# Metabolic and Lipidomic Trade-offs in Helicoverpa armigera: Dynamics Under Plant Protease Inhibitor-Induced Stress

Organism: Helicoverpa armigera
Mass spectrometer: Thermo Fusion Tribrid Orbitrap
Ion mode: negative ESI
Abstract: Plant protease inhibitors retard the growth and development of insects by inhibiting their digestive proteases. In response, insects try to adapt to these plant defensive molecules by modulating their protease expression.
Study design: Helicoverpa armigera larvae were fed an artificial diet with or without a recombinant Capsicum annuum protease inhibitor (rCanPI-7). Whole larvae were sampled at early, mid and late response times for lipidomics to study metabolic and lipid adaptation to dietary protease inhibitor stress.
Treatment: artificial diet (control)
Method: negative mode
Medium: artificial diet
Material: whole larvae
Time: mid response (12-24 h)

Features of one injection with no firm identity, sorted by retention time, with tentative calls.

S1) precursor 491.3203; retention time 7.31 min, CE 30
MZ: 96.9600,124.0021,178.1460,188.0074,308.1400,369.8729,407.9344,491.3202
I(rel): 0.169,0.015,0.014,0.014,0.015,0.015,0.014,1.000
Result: [M-H]- of C29H48O4S; a weak lead is CCC(C=CC(C)C1CCC2C3CC=C4CC(OS(=O)(=O)O)CCC4(C)C3CCC12C)C(C)C or something close to it. Class: Steroids and steroid derivatives. Confidence 0.60.
Assigned peaks: 96.9600: HO4S-; 491.3202: C29H47O4S- (precursor)
Chance of each structure for C29H48O4S [M-H]-: CCC(C=CC(C)C1CCC2C3CC=C4CC(OS(=O)(=O)O)CCC4(C)C3CCC12C)C(C)C, p=0.20; Hymenosulfate, CC(=CC(C)C1CCC2C3CC=C4CC(OS(=O)(=O)O)CCC4(C)C3CCC12C)C(C)C(C)C, p=0.13; C=C(C)C(C)C(C)CC(C)C1CCC2C3CC=C4CC(OS(=O)(=O)O)CCC4(C)C3CCC12C, p=0.13; C=C(C)C(C)C=CC(C)C1CCC2(C)C3CCC4CC(OS(=O)(=O)O)CCC4(C)C3CCC12C, p=0.03; something else, p=0.51

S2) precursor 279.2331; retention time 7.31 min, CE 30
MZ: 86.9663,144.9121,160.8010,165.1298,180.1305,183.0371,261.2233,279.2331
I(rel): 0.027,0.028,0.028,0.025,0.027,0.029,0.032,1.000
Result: Ion formula C18H31O2-; adduct and structure open. Possibly formed in the source.

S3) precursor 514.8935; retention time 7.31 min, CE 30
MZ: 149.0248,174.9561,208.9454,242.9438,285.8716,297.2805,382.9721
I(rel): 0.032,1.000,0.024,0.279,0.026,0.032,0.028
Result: Reads as inorganic or metal-containing ion. This scan alone may not settle the call. Confidence 0.78.

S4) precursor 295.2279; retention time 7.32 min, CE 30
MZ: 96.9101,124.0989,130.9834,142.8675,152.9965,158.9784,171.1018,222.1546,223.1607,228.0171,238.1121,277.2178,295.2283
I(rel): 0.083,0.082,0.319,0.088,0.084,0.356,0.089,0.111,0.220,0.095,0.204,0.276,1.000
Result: Ion formula C18H31O3-; adduct and structure open. This scan alone may not settle the call.

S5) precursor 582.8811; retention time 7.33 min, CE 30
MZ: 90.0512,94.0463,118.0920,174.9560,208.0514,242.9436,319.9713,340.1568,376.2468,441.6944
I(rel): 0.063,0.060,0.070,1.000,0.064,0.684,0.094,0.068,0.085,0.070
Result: Reads as inorganic or metal-containing ion. Confidence 0.65.

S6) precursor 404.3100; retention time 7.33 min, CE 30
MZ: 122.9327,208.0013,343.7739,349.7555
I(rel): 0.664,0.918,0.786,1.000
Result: Tentative composition C22H43O6-. The selected precursor is its M+1 isotope peak.

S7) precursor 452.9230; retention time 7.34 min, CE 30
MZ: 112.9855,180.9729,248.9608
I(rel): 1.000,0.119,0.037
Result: Reads as salt cluster ion (C7H7O14Na6-). Confidence 0.96.

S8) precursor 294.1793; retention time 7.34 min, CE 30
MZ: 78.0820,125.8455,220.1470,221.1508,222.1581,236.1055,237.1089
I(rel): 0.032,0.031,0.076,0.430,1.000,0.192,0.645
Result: Ion formula C17H25O4-; adduct and structure open. The selected precursor is its M+1 isotope peak.

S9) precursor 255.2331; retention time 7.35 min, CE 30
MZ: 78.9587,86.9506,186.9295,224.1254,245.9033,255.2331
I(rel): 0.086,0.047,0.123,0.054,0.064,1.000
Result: Tentative composition C16H31O2-. Possibly formed in the source.

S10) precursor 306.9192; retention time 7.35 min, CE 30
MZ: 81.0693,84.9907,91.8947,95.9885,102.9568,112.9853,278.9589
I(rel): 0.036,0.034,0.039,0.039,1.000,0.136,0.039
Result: Reads as inorganic or metal-containing ion. Confidence 0.65.

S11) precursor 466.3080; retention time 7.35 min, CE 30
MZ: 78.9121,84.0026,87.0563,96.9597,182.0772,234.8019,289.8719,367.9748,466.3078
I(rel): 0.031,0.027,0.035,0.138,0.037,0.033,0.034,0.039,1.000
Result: Ion formula C27H45O4S-; adduct and structure open. The selected precursor is its M+1 isotope peak.

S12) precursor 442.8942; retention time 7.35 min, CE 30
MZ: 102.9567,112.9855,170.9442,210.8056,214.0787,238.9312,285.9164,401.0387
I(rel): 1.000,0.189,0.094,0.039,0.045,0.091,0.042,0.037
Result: Reads as inorganic or metal-containing ion. Confidence 0.80.

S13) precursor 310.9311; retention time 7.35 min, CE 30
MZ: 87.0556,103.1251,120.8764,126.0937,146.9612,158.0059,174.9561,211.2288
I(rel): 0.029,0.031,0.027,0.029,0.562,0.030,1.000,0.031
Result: Reads as inorganic or metal-containing ion. Confidence 0.65. The spectrum may be mixed.

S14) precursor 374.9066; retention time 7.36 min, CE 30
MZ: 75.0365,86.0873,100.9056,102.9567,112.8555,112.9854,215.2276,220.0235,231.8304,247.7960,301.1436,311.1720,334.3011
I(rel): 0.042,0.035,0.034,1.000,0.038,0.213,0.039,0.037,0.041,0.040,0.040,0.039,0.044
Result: Reads as inorganic or metal-containing ion. Confidence 0.65.

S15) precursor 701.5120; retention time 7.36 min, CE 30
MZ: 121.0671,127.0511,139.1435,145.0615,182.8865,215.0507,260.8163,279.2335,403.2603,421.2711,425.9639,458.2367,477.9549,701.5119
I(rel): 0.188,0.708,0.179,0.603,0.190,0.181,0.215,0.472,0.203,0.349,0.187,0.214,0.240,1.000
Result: Tentative formulas, best first: C41H69N2O7-, score 0.35.
